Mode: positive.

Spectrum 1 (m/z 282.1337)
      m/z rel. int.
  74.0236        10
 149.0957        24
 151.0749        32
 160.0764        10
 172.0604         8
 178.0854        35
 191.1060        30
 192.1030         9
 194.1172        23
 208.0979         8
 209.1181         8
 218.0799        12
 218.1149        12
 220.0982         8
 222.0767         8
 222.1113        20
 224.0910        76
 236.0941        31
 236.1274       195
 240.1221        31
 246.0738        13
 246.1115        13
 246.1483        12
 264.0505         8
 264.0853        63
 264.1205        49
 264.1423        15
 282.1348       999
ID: Neutral losses: C2H2O to 240.1221, CH2O2 to 236.1274, C2H4O2 to 222.1113. Fragments with one fitting formula: 151.0749 C9H11O2+, 149.0957 C10H13O+. RT = 1.8 min

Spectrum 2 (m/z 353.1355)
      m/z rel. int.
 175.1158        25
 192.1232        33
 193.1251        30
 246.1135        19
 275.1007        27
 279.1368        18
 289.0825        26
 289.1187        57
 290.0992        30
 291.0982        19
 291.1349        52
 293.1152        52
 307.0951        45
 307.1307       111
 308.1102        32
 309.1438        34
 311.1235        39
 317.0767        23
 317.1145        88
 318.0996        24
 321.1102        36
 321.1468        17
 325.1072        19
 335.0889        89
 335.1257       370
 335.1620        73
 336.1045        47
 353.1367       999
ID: Neutral losses: 2 H2O to 317.1145, C2H2O to 311.1235, CH2O2 + H2O to 289.1187. RT = 1.8 min

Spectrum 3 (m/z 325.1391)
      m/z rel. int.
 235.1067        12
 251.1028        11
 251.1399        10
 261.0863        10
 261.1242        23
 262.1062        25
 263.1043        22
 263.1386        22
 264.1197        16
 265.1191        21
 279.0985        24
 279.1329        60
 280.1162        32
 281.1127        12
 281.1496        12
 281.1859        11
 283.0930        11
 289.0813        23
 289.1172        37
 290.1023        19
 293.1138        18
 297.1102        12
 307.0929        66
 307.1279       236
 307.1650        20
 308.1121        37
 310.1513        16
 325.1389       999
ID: Ion C15H21N2O6+, likely [M+H]+ of C15H20N2O6; structure open. Estimated probability 0.80. RT = 1.9 min.
Peak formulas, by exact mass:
- 235.1067 C12H15N2O3+ loss of C3H6O3
- 261.0863 C13H13N2O4+ loss of C2H8O2
- 262.1062 C14H16NO4+ loss of CH5NO2
- 263.1386 C14H19N2O3+ loss of CH2O3
- 279.1329 C14H19N2O4+ loss of CH2O2
- 280.1162 C14H18NO5+ loss of CH3NO
- 281.1127 C13H17N2O5+ loss of C2H4O
- 281.1496 C14H21N2O4+ loss of CO2
- 289.1172 C15H17N2O4+ loss of 2 H2O
- 290.1023 C15H16NO5+ loss of H2O + NH3
- 307.1279 C15H19N2O5+ loss of H2O
- 308.1121 C15H18NO6+ loss of NH3
- 325.1389 C15H21N2O6+ precursor

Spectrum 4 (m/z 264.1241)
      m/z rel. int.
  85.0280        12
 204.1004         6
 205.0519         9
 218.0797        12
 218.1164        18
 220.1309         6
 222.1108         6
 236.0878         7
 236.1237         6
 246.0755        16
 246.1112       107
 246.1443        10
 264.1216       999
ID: Ion C14H18NO4+, likely [M+H]+ of C14H17NO4; structure open. Estimated probability 0.72. RT = 1.9 min.
Peak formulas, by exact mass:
- 85.0280 C4H5O2+ loss of C10H13NO2
- 204.1004 C12H14NO2+ loss of C2H4O2
- 218.0797 C12H12NO3+ loss of C2H6O
- 218.1164 C13H16NO2+ loss of CH2O2
- 222.1108 C12H16NO3+ loss of C2H2O
- 246.1112 C14H16NO3+ loss of H2O
- 264.1216 C14H18NO4+ precursor

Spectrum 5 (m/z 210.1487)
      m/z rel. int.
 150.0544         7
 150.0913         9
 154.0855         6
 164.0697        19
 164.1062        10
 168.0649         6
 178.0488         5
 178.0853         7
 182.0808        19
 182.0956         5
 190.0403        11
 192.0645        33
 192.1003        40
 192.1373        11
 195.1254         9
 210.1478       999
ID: Ion C12H20NO2+, likely [M+H]+ of C12H19NO2; structure open. RT = 1.9 min

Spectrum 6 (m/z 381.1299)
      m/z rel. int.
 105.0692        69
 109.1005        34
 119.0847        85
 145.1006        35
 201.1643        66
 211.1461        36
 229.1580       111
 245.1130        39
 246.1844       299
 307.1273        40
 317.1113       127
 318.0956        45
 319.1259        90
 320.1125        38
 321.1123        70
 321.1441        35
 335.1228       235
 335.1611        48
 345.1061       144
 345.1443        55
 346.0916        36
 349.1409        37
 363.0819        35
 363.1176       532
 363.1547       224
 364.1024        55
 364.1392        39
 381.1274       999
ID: Likely metal adduct ion. Estimated probability 0.64. RT = 1.9 min

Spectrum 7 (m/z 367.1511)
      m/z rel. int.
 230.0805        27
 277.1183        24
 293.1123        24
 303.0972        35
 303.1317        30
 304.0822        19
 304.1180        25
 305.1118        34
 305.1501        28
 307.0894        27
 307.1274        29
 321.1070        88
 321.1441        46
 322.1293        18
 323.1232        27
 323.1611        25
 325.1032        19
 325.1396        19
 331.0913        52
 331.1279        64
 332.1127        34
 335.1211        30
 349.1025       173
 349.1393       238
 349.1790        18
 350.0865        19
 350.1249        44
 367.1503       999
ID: Neutral losses: H2O to 349.1393, H2O + NH3 to 332.1127, 2 H2O to 331.1279, CH2O2 to 321.1441. RT = 2.0 min

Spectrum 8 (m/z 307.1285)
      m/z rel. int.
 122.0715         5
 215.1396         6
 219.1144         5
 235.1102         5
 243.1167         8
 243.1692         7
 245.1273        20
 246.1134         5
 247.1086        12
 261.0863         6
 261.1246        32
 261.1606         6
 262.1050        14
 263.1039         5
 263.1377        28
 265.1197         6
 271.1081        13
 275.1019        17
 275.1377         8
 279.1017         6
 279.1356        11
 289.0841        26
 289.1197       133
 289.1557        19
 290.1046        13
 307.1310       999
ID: Neutral losses: CH4O to 275.1019, CO2 to 263.1377. RT = 2.1 min

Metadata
Source given for the study: environmental samples
Acquired on: LTQ Orbitrap Elite
Method: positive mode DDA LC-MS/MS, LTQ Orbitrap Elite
Extract: PPL solid-phase extraction
Setting: coastal pier, diel sampling
Material: seawater dissolved organic matter
Project: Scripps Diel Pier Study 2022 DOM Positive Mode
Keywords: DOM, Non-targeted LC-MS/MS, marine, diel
